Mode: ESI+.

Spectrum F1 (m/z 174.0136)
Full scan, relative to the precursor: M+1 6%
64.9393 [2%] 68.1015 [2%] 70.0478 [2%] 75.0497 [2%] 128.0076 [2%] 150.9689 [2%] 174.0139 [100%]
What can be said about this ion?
Likely inorganic or metal-containing ion. This scan alone may not settle the call. It comes off at 913 s.

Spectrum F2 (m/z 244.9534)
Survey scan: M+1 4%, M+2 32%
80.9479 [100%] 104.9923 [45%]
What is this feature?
Likely inorganic or metal-containing ion. It comes off at 917 s.

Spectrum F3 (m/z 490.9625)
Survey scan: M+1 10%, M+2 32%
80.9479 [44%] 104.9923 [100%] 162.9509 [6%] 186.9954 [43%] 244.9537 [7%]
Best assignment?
Reads as salt cluster ion (C10H15O10ClNa7+). It comes off at 917 s.

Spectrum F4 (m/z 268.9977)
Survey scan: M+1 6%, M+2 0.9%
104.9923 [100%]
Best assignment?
Reads as salt cluster ion (C6H9O6Na4+). This scan alone may not settle the call. It comes off at 915 s.

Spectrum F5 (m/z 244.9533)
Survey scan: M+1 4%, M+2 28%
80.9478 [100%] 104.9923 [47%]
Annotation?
Likely inorganic or metal-containing ion. It comes off at 910 s.

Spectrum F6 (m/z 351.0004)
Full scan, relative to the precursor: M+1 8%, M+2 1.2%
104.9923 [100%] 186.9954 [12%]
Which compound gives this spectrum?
Reads as salt cluster ion (C8H12O8Na5+). It comes off at 916 s.

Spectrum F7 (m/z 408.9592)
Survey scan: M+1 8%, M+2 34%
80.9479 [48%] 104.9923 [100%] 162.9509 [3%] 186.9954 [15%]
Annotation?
Reads as salt cluster ion (C8H12O8ClNa6+). It comes off at 917 s.

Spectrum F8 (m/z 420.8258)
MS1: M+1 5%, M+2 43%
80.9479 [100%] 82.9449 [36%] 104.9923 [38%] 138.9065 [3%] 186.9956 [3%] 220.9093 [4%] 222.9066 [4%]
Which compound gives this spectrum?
Likely inorganic or metal-containing ion. It comes off at 916 s.

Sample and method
Organism: Mus musculus
MS platform: Thermo Exactive Plus Orbitrap
Material: bone marrow-derived macrophages
Time: 9 h
Genotype: wild type
Method: HILIC, positive mode
Treatment: LPS
Sample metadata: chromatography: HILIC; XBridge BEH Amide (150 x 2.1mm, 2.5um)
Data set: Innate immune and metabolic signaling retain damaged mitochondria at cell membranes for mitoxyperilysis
